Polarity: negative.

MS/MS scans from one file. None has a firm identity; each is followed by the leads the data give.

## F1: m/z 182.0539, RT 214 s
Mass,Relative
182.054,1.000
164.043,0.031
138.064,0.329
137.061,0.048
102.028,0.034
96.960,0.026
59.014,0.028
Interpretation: Ion formula C9H9O4-; adduct and structure open. What was isolated is the M+1 isotope of that ion.

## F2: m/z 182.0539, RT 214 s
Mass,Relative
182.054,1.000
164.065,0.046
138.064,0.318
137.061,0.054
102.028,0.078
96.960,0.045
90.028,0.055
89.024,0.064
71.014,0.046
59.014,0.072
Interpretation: Ion formula C9H9O4-; adduct and structure open. What was isolated is the M+1 isotope of that ion.

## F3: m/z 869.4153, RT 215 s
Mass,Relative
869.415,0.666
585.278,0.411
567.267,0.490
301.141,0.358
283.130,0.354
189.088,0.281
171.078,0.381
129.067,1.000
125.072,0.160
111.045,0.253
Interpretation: Tentative composition C39H61N6O16-.
Assigned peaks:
  m/z 869.415 precursor
  m/z 301.141 C13H21N2O6-
  m/z 283.130 C13H19N2O5-
  m/z 189.088 C7H13N2O4-
  m/z 171.078 C7H11N2O3-
  m/z 129.067 C5H9N2O2-
  m/z 125.072 C6H9N2O-
  m/z 111.045 C6H7O2-

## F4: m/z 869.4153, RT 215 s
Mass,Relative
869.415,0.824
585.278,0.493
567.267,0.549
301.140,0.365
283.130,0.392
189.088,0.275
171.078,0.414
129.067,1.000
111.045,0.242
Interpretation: Tentative composition C39H61N6O16-.
Assigned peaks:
  m/z 869.415 precursor
  m/z 301.140 C13H21N2O6-
  m/z 283.130 C13H19N2O5-
  m/z 189.088 C7H13N2O4-
  m/z 171.078 C7H11N2O3-
  m/z 129.067 C5H9N2O2-
  m/z 111.045 C6H7O2-

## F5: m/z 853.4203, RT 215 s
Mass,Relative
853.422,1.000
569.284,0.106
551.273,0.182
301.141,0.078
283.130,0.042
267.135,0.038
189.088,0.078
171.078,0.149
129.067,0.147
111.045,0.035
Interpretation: Tentative composition C39H61N6O15-.
Assigned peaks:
  m/z 853.422 precursor
  m/z 569.284 C26H41N4O10-
  m/z 551.273 C26H39N4O9-
  m/z 283.130 C13H19N2O5-
  m/z 189.088 C7H13N2O4-
  m/z 171.078 C7H11N2O3-
  m/z 129.067 C5H9N2O2-
  m/z 111.045 C6H7O2-

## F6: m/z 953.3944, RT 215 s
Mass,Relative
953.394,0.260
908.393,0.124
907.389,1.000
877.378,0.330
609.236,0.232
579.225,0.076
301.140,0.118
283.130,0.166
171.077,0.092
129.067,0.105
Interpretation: Precursor loses CH2O2 to 907.389. Low-mass fragments fit 171.077 C7H11N2O3-, 129.067 C5H9N2O2-.

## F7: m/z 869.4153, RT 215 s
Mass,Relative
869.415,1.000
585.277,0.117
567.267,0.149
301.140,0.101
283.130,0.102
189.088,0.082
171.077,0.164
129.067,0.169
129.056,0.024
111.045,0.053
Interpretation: Tentative composition C39H61N6O16-.
Assigned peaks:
  m/z 869.415 precursor
  m/z 301.140 C13H21N2O6-
  m/z 283.130 C13H19N2O5-
  m/z 189.088 C7H13N2O4-
  m/z 171.077 C7H11N2O3-
  m/z 129.067 C5H9N2O2-
  m/z 129.056 C6H9O3-
  m/z 111.045 C6H7O2-

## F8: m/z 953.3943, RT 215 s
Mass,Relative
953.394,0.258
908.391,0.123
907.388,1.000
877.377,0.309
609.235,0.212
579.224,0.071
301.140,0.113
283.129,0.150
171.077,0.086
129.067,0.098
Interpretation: Precursor loses CH2O2 to 907.388. Low-mass fragments fit 171.077 C7H11N2O3-, 129.067 C5H9N2O2-.

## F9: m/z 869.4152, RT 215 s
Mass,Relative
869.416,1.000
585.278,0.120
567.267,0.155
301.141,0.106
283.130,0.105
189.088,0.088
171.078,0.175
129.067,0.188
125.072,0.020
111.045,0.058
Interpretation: Tentative composition C39H61N6O16-.
Assigned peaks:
  m/z 869.416 precursor
  m/z 301.141 C13H21N2O6-
  m/z 283.130 C13H19N2O5-
  m/z 189.088 C7H13N2O4-
  m/z 171.078 C7H11N2O3-
  m/z 129.067 C5H9N2O2-
  m/z 125.072 C6H9N2O-
  m/z 111.045 C6H7O2-

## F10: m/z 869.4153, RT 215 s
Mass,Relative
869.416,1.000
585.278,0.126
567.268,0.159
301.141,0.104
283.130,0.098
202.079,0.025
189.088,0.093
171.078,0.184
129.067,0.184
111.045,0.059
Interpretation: Tentative composition C39H61N6O16-.
Assigned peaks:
  m/z 869.416 precursor
  m/z 585.278 C26H41N4O11-
  m/z 301.141 C13H21N2O6-
  m/z 283.130 C13H19N2O5-
  m/z 189.088 C7H13N2O4-
  m/z 171.078 C7H11N2O3-
  m/z 129.067 C5H9N2O2-
  m/z 111.045 C6H7O2-

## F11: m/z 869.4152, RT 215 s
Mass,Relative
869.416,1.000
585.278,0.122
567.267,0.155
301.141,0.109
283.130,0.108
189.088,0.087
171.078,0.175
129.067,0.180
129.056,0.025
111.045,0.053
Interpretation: Tentative composition C39H61N6O16-.
Assigned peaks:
  m/z 869.416 precursor
  m/z 301.141 C13H21N2O6-
  m/z 283.130 C13H19N2O5-
  m/z 189.088 C7H13N2O4-
  m/z 171.078 C7H11N2O3-
  m/z 129.067 C5H9N2O2-
  m/z 129.056 C6H9O3-
  m/z 111.045 C6H7O2-

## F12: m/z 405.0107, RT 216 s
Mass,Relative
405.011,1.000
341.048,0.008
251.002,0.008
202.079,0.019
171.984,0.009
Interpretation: Likely formula C18H14O7S2 ([M-H]-, ion C18H13O7S2-). Likely class: Benzene and substituted derivatives.
Assigned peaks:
  m/z 405.011 precursor
  m/z 341.048 C18H13O5S- loss of O2S
  m/z 251.002 C11H7O5S-
  m/z 171.984 C6H4O4S-•
Chance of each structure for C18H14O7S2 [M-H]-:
  O=S(=O)(O)c1ccc(Oc2ccc(S(=O)(=O)c3ccc(O)cc3)cc2)cc1 (in silico) (11%)
  2,4-bis[(4-hydroxyphenyl)sulfonyl]phenol, O=S(=O)(c1ccc(O)cc1)c1ccc(O)c(S(=O)(=O)c2ccc(O)cc2)c1 (11%)
  none of these (78%)

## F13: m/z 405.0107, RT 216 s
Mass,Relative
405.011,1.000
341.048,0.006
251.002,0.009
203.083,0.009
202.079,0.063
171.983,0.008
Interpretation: Tentative composition C18H13O7S2-.
Assigned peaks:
  m/z 405.011 precursor
  m/z 341.048 C18H13O5S- loss of O2S
  m/z 251.002 C11H7O5S-
  m/z 171.983 C6H4O4S-•
Chance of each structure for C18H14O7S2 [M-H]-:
  O=S(=O)(O)c1ccc(Oc2ccc(S(=O)(=O)c3ccc(O)cc3)cc2)cc1 (in silico) (10%)
  O=S(=O)(O)c1ccc(OS(=O)(=O)c2ccc(Oc3ccccc3)cc2)cc1 (in silico) (4%)
  none of these (86%)

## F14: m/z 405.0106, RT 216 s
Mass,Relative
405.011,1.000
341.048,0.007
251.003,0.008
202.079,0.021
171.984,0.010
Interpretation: Likely formula C18H14O7S2 ([M-H]-, ion C18H13O7S2-).
Assigned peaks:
  m/z 405.011 precursor
  m/z 251.003 C11H7O5S-
  m/z 171.984 C6H4O4S-•
Chance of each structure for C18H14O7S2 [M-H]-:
  O=S(=O)(O)c1ccc(Oc2ccc(S(=O)(=O)c3ccc(O)cc3)cc2)cc1 (in silico) (11%)
  2,4-bis[(4-hydroxyphenyl)sulfonyl]phenol, O=S(=O)(c1ccc(O)cc1)c1ccc(O)c(S(=O)(=O)c2ccc(O)cc2)c1 (11%)
  none of these (78%)

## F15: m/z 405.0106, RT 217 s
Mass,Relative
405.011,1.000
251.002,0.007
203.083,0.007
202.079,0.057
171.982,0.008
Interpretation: Tentative composition C18H13O7S2-.
Assigned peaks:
  m/z 405.011 precursor
  m/z 251.002 C11H7O5S-
Chance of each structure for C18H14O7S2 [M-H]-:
  O=S(=O)(O)c1ccc(Oc2ccc(S(=O)(=O)c3ccc(O)cc3)cc2)cc1 (in silico) (10%)
  O=S(=O)(O)c1ccc(OS(=O)(=O)c2ccc(Oc3ccccc3)cc2)cc1 (in silico) (4%)
  none of these (86%)

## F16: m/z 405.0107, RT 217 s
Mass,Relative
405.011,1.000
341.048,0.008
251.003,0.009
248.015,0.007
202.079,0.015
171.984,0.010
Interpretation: Likely formula C18H14O7S2 ([M-H]-, ion C18H13O7S2-). Likely class: Benzene and substituted derivatives.
Assigned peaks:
  m/z 405.011 precursor
  m/z 341.048 C18H13O5S- loss of O2S
  m/z 251.003 C11H7O5S-
  m/z 248.015 C12H8O4S-•
  m/z 171.984 C6H4O4S-•
Chance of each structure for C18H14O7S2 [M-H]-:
  O=S(=O)(O)c1ccc(Oc2ccc(S(=O)(=O)c3ccc(O)cc3)cc2)cc1 (in silico) (11%)
  2,4-bis[(4-hydroxyphenyl)sulfonyl]phenol, O=S(=O)(c1ccc(O)cc1)c1ccc(O)c(S(=O)(=O)c2ccc(O)cc2)c1 (11%)
  none of these (78%)

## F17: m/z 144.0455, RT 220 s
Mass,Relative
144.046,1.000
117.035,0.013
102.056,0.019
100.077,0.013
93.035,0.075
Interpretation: Likely formula C9H7NO ([M-H]-, ion C9H6NO-).

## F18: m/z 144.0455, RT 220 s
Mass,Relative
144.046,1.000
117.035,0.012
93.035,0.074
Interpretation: Likely formula C9H7NO ([M-H]-, ion C9H6NO-).

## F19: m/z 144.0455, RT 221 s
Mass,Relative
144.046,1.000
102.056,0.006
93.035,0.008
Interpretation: Likely formula C9H7NO ([M-H]-, ion C9H6NO-).

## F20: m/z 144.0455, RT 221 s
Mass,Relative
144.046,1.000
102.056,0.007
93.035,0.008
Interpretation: Likely formula C9H7NO ([M-H]-, ion C9H6NO-).

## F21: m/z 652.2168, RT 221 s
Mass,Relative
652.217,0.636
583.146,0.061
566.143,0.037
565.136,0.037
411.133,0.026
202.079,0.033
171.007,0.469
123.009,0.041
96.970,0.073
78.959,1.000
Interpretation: Ranked ion formulas (unconfirmed): C30H39NO13P- (score 0.45, explains 100%).

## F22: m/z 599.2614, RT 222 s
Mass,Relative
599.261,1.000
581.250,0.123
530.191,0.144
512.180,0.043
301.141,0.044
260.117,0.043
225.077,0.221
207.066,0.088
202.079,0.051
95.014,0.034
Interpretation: Precursor loses H2O to 581.250. Ranked ion formulas (unconfirmed): C31H39N2O10- (score 0.62, explains 100%). Top candidate: [M-H]- of C31H40N2O10. Assuming C31H39N2O10-: main product ions: 581.250 C31H37N2O9-, 301.141 C13H21N2O6-, 225.077 C11H13O5-, 207.066 C11H11O4-, 95.014 C5H3O2-.

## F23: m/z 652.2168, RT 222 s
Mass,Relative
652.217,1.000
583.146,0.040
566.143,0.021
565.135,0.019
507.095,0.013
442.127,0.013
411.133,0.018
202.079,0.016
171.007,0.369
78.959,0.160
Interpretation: Ranked ion formulas (unconfirmed): C30H39NO13P- (score 0.48, explains 100%).

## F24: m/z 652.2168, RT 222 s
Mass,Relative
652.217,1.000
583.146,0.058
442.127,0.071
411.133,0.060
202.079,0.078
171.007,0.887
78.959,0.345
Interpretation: Ranked ion formulas (unconfirmed): C30H39NO13P- (score 0.40, explains 100%).

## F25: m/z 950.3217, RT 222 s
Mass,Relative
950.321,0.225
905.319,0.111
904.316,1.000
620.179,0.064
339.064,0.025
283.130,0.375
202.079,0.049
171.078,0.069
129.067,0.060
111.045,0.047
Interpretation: Precursor loses CH2O2 to 904.316. Low-mass fragments fit 171.078 C7H11N2O3-, 129.067 C5H9N2O2-.

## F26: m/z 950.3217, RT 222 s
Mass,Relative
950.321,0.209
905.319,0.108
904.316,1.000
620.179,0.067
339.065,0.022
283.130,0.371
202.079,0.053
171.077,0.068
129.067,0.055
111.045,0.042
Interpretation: Precursor loses CH2O2 to 904.316. Low-mass fragments fit 171.077 C7H11N2O3-, 129.067 C5H9N2O2-.

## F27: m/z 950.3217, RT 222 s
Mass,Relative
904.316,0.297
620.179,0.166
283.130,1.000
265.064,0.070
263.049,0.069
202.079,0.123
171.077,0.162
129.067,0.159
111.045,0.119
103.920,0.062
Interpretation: Precursor loses CH2O2 to 904.316. Low-mass fragments fit 171.077 C7H11N2O3-, 129.067 C5H9N2O2-, 111.045 C6H7O2-.

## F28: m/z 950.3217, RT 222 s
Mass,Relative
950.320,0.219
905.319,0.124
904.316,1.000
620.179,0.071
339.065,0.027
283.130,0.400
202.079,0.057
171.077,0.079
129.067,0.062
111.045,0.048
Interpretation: Precursor loses CH2O2 to 904.316. Low-mass fragments fit 171.077 C7H11N2O3-, 129.067 C5H9N2O2-.

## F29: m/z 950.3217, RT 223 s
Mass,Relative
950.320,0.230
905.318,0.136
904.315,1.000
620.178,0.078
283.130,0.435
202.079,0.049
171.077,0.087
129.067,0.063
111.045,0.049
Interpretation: Precursor loses CH2O2 to 904.315. Low-mass fragments fit 171.077 C7H11N2O3-, 129.067 C5H9N2O2-.

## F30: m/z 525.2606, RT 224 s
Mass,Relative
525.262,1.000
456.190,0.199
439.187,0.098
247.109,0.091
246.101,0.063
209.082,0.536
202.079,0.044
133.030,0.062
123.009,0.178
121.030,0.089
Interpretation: Ranked ion formulas (unconfirmed): C29H37N2O7- (score 0.87, explains 100%). Top candidate: [M-H]- of C29H38N2O7. Assuming C29H37N2O7-: fragment formulas: 439.187 C24H27N2O6-, 247.109 C13H15N2O3-, 209.082 C11H13O4-, 133.030 C8H5O2-, 121.030 C7H5O2-.
